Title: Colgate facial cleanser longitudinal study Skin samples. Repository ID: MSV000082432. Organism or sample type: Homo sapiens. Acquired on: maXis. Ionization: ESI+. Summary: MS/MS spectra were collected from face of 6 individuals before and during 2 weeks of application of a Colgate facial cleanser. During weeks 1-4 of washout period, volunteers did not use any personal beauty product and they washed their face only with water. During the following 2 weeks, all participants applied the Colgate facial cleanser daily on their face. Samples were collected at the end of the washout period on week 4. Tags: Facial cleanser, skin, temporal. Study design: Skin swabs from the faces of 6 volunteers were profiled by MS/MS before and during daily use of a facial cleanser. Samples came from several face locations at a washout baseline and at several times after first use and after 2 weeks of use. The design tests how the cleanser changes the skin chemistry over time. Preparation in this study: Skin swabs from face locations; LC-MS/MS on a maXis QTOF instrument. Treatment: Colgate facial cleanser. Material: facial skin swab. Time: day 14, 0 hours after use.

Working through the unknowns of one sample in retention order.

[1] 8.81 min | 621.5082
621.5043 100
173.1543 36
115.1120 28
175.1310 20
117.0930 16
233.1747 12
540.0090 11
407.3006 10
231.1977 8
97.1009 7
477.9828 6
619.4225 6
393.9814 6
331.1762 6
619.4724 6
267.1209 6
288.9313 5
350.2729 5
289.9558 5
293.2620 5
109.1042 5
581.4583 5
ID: Small ions: 173.1543 C10H21O2+, 97.1009 C7H13+. No confident formula. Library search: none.

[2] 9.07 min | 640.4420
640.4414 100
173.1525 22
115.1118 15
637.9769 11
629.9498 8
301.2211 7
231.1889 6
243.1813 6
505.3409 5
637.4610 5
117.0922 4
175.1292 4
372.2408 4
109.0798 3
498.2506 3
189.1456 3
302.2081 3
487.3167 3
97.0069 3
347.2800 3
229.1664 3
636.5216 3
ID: Small ions: 117.0922 C6H13O2+. No confident formula. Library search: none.

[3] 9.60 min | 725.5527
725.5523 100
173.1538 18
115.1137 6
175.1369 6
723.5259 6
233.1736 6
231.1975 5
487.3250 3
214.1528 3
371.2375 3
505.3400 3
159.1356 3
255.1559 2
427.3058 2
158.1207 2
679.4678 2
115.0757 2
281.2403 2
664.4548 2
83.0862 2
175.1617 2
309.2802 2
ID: Small ions: 83.0862 C6H11+. No confident formula. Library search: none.

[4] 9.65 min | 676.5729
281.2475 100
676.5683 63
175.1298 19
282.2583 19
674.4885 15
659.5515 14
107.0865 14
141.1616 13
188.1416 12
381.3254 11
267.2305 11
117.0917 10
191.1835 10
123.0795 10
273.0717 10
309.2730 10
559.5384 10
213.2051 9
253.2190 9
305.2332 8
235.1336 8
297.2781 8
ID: Small ions: 117.0917 C6H13O2+, 107.0865 C8H11+. No confident formula. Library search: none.
